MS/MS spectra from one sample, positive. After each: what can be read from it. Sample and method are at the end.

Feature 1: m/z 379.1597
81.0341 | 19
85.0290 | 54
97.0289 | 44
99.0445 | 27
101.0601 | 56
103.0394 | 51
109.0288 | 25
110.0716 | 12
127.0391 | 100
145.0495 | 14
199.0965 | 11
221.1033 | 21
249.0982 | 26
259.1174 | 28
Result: Losses from the precursor: C6H12O6 to 199.0965. Low-mass fragments fit 127.0391 C6H7O3+, 109.0288 C6H5O2+, 103.0394 C4H7O3+, 101.0601 C5H9O2+, 99.0445 C5H7O2+, 97.0289 C5H5O2+, 85.0290 C4H5O2+, 81.0341 C5H5O+. Observed at 96 s.

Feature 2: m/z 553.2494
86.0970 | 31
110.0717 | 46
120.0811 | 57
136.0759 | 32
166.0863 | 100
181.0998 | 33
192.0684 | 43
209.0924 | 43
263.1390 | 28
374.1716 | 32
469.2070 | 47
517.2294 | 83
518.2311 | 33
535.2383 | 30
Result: Candidate ion formulas, none certain: C25H37N4O10+ (score 0.10, explains 91%). Losses from the precursor: H2O to 535.2383, 2 H2O to 517.2294. Low-mass fragments fit 136.0759 C8H10NO+, 120.0811 C8H10N+, 86.0970 C5H12N+. Commonly read as 136.0759 (tyrosine immonium), 120.0811 (phenylalanine immonium), 86.0970 (leucine or isoleucine immonium), though other structures fit. Observed at 104 s.

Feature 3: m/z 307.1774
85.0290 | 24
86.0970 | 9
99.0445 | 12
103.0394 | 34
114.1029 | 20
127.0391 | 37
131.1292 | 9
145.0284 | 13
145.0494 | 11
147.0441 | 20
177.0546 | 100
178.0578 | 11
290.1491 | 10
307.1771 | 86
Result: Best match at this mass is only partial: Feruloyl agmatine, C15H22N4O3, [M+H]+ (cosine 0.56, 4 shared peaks). Candidate ion formulas, none certain: C15H23N4O3+ (score 0.78, explains 91%). If right, neutral C15H22N4O3, [M+H]+. Assuming C15H23N4O3+: fragment formulas: 290.1491 C15H20N3O3+, 177.0546 C10H9O3+, 147.0441 C9H7O2+, 145.0284 C9H5O2+, 131.1292 C5H15N4+, 127.0391 C6H7O3+, 114.1029 C5H12N3+, 103.0394 C4H7O3+, 99.0445 C5H7O2+, 86.0970 C5H12N+, 85.0290 C4H5O2+. Observed at 103 s.

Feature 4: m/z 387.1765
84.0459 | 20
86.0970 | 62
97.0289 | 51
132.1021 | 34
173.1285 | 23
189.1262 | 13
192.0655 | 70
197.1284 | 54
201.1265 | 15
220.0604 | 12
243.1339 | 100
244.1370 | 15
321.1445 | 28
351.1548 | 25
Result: Losses from the precursor: 2 H2O to 351.1548. Low-mass fragments fit 173.1285 C8H17N2O2+, 132.1021 C6H14NO2+, 97.0289 C5H5O2+, 86.0970 C5H12N+. Commonly read as 86.0970 (leucine or isoleucine immonium), though other structures fit. Observed at 91 s.

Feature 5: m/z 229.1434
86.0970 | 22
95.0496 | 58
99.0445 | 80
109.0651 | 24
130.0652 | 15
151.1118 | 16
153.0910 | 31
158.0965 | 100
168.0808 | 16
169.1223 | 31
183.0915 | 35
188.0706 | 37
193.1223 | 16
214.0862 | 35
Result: Losses from the precursor: 2 H2O to 193.1223, C2H4O2 to 169.1223. Low-mass fragments fit 158.0965 C11H12N+, 151.1118 C10H15O+, 130.0652 C9H8N+, 109.0651 C7H9O+, 99.0445 C5H7O2+, 95.0496 C6H7O+, 86.0970 C5H12N+. Commonly read as 130.0652 (indole methylene), 86.0970 (leucine or isoleucine immonium), though other structures fit. Observed at 119 s.

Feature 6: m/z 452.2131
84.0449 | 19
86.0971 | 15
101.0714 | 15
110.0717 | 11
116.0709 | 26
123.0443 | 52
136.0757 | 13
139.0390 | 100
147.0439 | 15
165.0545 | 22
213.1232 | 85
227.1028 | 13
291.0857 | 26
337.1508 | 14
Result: C20H30N5O7+; most likely C20H29N5O7 as [M+H]+. No structure assigned. Observed at 88 s.
Fragment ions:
  337.1508 C15H21N4O5+
  291.0857 C15H15O6+
  227.1028 C10H15N2O4+
  213.1232 C10H17N2O3+
  165.0545 C9H9O3+
  147.0439 C9H7O2+
  139.0390 C7H7O3+
  136.0757 C8H10NO+
  123.0443 C7H7O2+
  116.0709 C5H10NO2+
  110.0717 C5H8N3+
  101.0714 C4H9N2O+
  86.0971 C5H12N+
  84.0449 C4H6NO+
Structure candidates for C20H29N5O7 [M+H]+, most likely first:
  NC(=O)CCC(NC(=O)C1CCC(=O)N1)C(=O)N1CCCC1C(=O)N1CCCC1C(=O)O (in silico), p=0.13
  not listed, p=0.87

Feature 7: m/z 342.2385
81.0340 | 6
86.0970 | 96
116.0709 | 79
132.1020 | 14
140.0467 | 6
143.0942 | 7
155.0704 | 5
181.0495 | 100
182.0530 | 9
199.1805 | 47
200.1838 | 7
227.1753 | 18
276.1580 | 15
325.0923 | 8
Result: Best ion formula, uncertain: C17H32N3O4+. Observed at 123 s.
Fragment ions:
  227.1753 C12H23N2O2+
  199.1805 C11H23N2O+
  181.0495 C9H9O4+
  155.0704 C8H11O3+
  132.1020 C6H14NO2+
  116.0709 C5H10NO2+
  86.0970 C5H12N+
  81.0340 C5H5O+
Structure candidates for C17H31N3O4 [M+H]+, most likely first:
  Ile-Ile-Pro, CCC(C)C(N)C(=O)NC(C(=O)N1CCCC1C(=O)O)C(C)CC, p=0.19
  Ile-Leu-Pro, CCC(C)C(N)C(=O)NC(CC(C)C)C(=O)N1CCCC1C(=O)O, p=0.14
  Leu-Ile-Pro, CCC(C)C(NC(=O)C(N)CC(C)C)C(=O)N1CCCC1C(=O)O, p=0.13
  Leu-Leu-Pro, CC(C)CC(N)C(=O)NC(CC(C)C)C(=O)N1CCCC1C(=O)O, p=0.10
  not listed, p=0.44

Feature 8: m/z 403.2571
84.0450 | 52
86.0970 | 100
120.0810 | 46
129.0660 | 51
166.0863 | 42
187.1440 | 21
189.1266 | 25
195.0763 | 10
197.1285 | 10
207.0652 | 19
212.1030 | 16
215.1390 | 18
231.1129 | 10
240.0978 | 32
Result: Candidate ion formulas, none certain: C21H36N2NaO4+ (score 0.08, explains 79%). Low-mass fragments fit 129.0660 C5H9N2O2+, 120.0810 C8H10N+, 86.0970 C5H12N+, 84.0450 C4H6NO+. Commonly read as 120.0810 (phenylalanine immonium), 86.0970 (leucine or isoleucine immonium), 84.0450 (glutamate or glutamine fragment), though other structures fit. Observed at 125 s.

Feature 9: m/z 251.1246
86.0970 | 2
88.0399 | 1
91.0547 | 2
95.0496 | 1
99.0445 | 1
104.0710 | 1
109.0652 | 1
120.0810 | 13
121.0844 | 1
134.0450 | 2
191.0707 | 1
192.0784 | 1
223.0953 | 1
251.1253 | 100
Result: Candidate ion formulas, none certain: C9H19N2O6+ (score 0.62, explains 79%). If right, neutral C9H18N2O6, [M+H]+. Assuming C9H19N2O6+: fragment formulas: 134.0450 C4H8NO4+, 120.0810 C8H10N+, 109.0652 C7H9O+, 104.0710 C4H10NO2+, 99.0445 C5H7O2+, 95.0496 C6H7O+, 91.0547 C7H7+, 88.0399 C3H6NO2+, 86.0970 C5H12N+. Observed at 113 s.

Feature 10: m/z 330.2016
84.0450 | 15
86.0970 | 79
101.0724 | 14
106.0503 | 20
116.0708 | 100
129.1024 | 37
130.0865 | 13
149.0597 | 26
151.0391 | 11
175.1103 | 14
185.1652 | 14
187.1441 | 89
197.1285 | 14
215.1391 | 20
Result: C15H28N3O5+; most likely C15H27N3O5 as [M+H]+. No structure assigned. Class: Carboxylic acids and derivatives. Observed at 85 s.
Fragment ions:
  215.1391 C10H19N2O3+
  197.1285 C10H17N2O2+
  187.1441 C9H19N2O2+
  185.1652 C10H21N2O+
  175.1103 C10H13N3+•
  151.0391 C8H7O3+
  149.0597 C9H9O2+
  130.0865 C6H12NO2+
  129.1024 C6H13N2O+
  116.0708 C5H10NO2+
  106.0503 C3H8NO3+
  86.0970 C5H12N+
  84.0450 C4H6NO+
Structure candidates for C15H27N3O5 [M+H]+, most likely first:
  Thr-Ile-Pro, CCC(C)C(NC(=O)C(N)C(C)O)C(=O)N1CCCC1C(=O)O, p=0.10
  Thr-Leu-Pro, CC(C)CC(NC(=O)C(N)C(C)O)C(=O)N1CCCC1C(=O)O, p=0.07
  not listed, p=0.83

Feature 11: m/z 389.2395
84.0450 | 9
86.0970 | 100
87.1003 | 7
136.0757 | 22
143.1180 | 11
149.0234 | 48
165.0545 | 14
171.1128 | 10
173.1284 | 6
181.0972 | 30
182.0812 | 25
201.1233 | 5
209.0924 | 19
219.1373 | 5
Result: Low-mass fragments fit 143.1180 C7H15N2O+, 136.0757 C8H10NO+, 86.0970 C5H12N+, 84.0450 C4H6NO+. Commonly read as 136.0757 (tyrosine immonium), 86.0970 (leucine or isoleucine immonium), though other structures fit. Observed at 109 s.

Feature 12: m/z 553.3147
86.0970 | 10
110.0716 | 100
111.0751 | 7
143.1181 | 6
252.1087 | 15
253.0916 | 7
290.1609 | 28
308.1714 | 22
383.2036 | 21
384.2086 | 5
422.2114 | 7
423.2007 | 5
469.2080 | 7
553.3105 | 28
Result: Low-mass fragments fit 143.1181 C7H15N2O+, 86.0970 C5H12N+. Observed at 100 s.

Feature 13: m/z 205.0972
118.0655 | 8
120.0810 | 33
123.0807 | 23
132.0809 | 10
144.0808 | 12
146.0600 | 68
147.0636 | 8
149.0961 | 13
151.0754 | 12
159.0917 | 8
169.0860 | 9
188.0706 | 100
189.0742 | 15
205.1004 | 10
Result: [M+H]+ of C11H12N2O2, probably Tryptophan, NC(Cc1c[nH]c2ccccc12)C(=O)O. Observed at 88 s.
Fragment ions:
  188.0706 C11H10NO2+ (NH3 lost)
  159.0917 C10H11N2+ tryptophan immonium
  151.0754 C9H11O2+ (C2H2N2 lost)
  149.0961 C10H13O+ (CN2O lost)
  146.0600 C9H8NO+ (C2H5NO lost)
  144.0808 C10H10N+ (CH3NO2 lost)
  132.0809 C9H10N+ from *Cc1c[nH]c2ccccc12
  120.0810 C8H10N+ (C3H3NO2 lost)
  118.0655 C8H8N+ from *c1c[nH]c2ccccc12
Structure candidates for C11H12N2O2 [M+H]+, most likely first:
  Tryptophan, NC(Cc1c[nH]c2ccccc12)C(=O)O, p=0.78
  2-(1H-indol-3-ylmethylamino)acetic acid, O=C(O)CNCc1c[nH]c2ccccc12, p=0.05
  not listed, p=0.17

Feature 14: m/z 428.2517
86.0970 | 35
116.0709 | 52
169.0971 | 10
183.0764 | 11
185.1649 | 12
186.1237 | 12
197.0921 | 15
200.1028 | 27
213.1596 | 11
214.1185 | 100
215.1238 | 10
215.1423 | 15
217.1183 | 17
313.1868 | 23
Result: C19H34N5O6+; most likely C19H33N5O6 as [M+H]+. No structure assigned. A better scan would help confirm this. Observed at 115 s.
Fragment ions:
  313.1868 C14H25N4O4+
  217.1183 C9H17N2O4+
  214.1185 C9H16N3O3+
  213.1596 C11H21N2O2+
  200.1028 C8H14N3O3+
  197.0921 C9H13N2O3+
  186.1237 C8H16N3O2+
  185.1649 C10H21N2O+
  183.0764 C8H11N2O3+
  169.0971 C8H13N2O2+
  116.0709 C5H10NO2+
  86.0970 C5H12N+

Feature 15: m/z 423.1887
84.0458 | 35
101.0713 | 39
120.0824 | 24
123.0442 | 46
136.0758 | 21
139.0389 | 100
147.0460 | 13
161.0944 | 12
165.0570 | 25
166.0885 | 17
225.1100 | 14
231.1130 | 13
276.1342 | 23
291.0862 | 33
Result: Low-mass fragments fit 139.0389 C7H7O3+, 136.0758 C8H10NO+, 123.0442 C7H7O2+, 101.0713 C4H9N2O+. Commonly read as 136.0758 (tyrosine immonium), though other structures fit. Observed at 85 s.

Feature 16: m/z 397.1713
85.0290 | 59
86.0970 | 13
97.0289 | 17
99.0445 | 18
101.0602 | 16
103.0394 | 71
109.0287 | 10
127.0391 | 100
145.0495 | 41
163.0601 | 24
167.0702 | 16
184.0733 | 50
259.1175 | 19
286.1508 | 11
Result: Candidate ion formulas, none certain: C17H25N4O7+ (score 0.08, explains 93%). Low-mass fragments fit 127.0391 C6H7O3+, 109.0287 C6H5O2+, 103.0394 C4H7O3+, 101.0602 C5H9O2+, 99.0445 C5H7O2+, 97.0289 C5H5O2+, 86.0970 C5H12N+, 85.0290 C4H5O2+. Observed at 102 s.

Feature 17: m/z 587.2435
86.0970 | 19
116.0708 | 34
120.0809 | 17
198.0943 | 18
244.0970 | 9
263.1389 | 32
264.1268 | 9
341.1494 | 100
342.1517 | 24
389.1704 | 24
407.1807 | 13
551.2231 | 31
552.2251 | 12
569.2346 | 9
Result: Best ion formula, uncertain: C26H39N2O13+. Observed at 118 s.
Fragment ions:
  569.2346 C26H37N2O12+ (H2O lost)
  551.2231 C26H35N2O11+ (2 H2O lost)
  407.1807 C20H27N2O7+
  389.1704 C20H25N2O6+
  263.1389 C14H19N2O3+
  244.0970 C14H14NO3+
  120.0809 C8H10N+
  116.0708 C5H10NO2+
  86.0970 C5H12N+

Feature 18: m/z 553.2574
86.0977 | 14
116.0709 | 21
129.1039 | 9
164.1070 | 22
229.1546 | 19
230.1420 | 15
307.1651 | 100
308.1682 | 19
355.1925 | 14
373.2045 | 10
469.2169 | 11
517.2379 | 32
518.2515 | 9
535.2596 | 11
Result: Losses from the precursor: 2 H2O to 517.2379. Low-mass fragments fit 164.1070 C10H14NO+, 116.0709 C5H10NO2+. Observed at 89 s.

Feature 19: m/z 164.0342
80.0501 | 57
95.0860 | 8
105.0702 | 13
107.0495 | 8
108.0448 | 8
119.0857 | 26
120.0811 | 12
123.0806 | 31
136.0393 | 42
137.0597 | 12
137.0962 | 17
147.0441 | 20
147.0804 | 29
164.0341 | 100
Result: The ion is C8H6NO3+. Observed at 108 s.

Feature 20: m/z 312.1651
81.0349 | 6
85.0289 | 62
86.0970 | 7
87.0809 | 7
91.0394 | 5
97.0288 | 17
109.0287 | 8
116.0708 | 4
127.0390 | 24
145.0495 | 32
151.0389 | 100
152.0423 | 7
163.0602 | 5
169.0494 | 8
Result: C12H26NO8+; most likely C12H22O8 as [M+NH4]+. No structure assigned. A better scan would help confirm this. Observed at 95 s.
Fragment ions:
  169.0494 C8H9O4+
  163.0602 C6H11O5+
  151.0389 C8H7O3+
  145.0495 C6H9O4+
  127.0390 C6H7O3+
  109.0287 C6H5O2+
  97.0288 C5H5O2+
  91.0394 C3H7O3+
  87.0809 C5H11O+
  85.0289 C4H5O2+

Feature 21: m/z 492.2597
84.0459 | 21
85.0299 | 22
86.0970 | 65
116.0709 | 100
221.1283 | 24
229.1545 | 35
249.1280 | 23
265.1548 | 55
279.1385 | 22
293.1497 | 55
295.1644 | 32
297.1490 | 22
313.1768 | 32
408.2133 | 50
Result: Low-mass fragments fit 116.0709 C5H10NO2+, 86.0970 C5H12N+. Commonly read as 86.0970 (leucine or isoleucine immonium), though other structures fit. Observed at 92 s.

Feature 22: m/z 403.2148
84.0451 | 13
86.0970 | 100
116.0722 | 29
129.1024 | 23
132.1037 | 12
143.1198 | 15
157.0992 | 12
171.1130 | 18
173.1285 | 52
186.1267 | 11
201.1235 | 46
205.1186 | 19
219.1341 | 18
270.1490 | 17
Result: Low-mass fragments fit 171.1130 C8H15N2O2+, 129.1024 C6H13N2O+, 86.0970 C5H12N+, 84.0451 C4H6NO+. Commonly read as 86.0970 (leucine or isoleucine immonium), though other structures fit. Observed at 84 s.

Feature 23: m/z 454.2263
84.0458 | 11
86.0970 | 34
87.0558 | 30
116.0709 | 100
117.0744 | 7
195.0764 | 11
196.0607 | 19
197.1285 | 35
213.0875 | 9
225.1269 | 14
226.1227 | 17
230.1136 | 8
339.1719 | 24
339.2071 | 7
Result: Low-mass fragments fit 116.0709 C5H10NO2+, 87.0558 C3H7N2O+, 86.0970 C5H12N+. Observed at 123 s.

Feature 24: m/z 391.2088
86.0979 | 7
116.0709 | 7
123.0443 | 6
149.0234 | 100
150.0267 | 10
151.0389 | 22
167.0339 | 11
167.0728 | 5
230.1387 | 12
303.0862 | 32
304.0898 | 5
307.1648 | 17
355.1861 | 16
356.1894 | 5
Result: Best ion formula, uncertain: C17H31N2O8+. Observed at 87 s.
Fragment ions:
  355.1861 C17H27N2O6+ (2 H2O lost)
  307.1648 C16H23N2O4+ (CH8O4 lost)
  230.1387 C11H20NO4+
  167.0339 C8H7O4+
  151.0389 C8H7O3+
  149.0234 C8H5O3+
  123.0443 C7H7O2+
  116.0709 C5H10NO2+

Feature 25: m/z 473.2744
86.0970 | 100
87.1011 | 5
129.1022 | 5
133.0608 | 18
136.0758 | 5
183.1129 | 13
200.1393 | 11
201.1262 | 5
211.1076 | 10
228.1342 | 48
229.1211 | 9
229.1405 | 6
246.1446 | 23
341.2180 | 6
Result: Best ion formula, uncertain: C20H37N6O7+. A better scan would help confirm this. Observed at 109 s.
Fragment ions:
  341.2180 C16H29N4O4+
  246.1446 C10H20N3O4+
  228.1342 C10H18N3O3+
  211.1076 C10H15N2O3+
  200.1393 C9H18N3O2+
  183.1129 C9H15N2O2+
  136.0758 C8H10NO+
  133.0608 C4H9N2O3+
  129.1022 C6H13N2O+
  86.0970 C5H12N+

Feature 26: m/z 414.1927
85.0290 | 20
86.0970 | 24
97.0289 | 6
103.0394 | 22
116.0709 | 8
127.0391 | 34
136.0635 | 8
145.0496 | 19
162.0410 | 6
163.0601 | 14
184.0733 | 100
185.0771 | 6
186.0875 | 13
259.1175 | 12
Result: Low-mass fragments fit 127.0391 C6H7O3+, 116.0709 C5H10NO2+, 103.0394 C4H7O3+, 97.0289 C5H5O2+, 86.0970 C5H12N+, 85.0290 C4H5O2+. Observed at 103 s.

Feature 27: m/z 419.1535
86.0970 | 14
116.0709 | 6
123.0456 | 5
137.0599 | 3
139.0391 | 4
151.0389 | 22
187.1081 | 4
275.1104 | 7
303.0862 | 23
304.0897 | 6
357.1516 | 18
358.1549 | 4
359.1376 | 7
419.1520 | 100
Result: Low-mass fragments fit 139.0391 C7H7O3+, 116.0709 C5H10NO2+, 86.0970 C5H12N+. Commonly read as 86.0970 (leucine or isoleucine immonium), though other structures fit. Observed at 104 s.

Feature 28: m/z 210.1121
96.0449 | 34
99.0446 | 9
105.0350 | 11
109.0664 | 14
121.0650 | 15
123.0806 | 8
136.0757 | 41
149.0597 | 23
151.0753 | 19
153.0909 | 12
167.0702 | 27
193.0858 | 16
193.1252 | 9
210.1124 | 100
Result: C11H16NO3+; most likely C11H15NO3 as [M+H]+. No structure assigned. Observed at 86 s.
Fragment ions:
  210.1124 C11H16NO3+ precursor
  193.0858 C11H13O3+ (NH3 lost)
  167.0702 C9H11O3+ (C2H5N lost)
  153.0909 C9H13O2+ (C2H3NO lost)
  151.0753 C9H11O2+ (C2H5NO lost)
  149.0597 C9H9O2+ (C2H7NO lost)
  136.0757 C8H10NO+ (C3H6O2 lost)
  121.0650 C8H9O+ (C3H7NO2 lost)
  99.0446 C5H7O2+
  96.0449 C5H6NO+
Structure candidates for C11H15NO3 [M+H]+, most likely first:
  Tyrosine ethyl ester, CCOC(=O)C(N)Cc1ccc(O)cc1, p=0.17
  NCCOC(=O)CCc1ccccc1O, p=0.06
  not listed, p=0.77

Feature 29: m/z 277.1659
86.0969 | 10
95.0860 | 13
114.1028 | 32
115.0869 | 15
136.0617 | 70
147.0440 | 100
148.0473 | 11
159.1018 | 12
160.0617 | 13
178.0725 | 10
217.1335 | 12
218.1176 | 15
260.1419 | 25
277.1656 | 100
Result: Likely Coumaroyl agmatine, NC(N)=NCCCCNC(=O)C=Cc1ccc(O)cc1 or a close isomer (C14H20N4O2, [M+H]+). Observed at 117 s.
Fragment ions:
  277.1656 C14H21N4O2+ precursor
  218.1176 C13H16NO2+ (CH5N3 lost)
  217.1335 C13H17N2O+ (CH4N2O lost)
  147.0440 C9H7O2+
  115.0869 C5H11N2O+
  114.1028 C5H12N3+
  95.0860 C7H11+
  86.0969 C5H12N+
Structure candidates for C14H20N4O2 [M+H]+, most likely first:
  Coumaroyl agmatine, NC(N)=NCCCCNC(=O)C=Cc1ccc(O)cc1, p=0.43
  not listed, p=0.57

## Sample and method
Listed for the study as a whole: Homo sapiens, environmental samples
MS platform: Orbitrap (Q-Exactive)
Study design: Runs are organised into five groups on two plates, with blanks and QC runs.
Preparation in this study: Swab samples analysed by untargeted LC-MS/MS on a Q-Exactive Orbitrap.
Material: swab
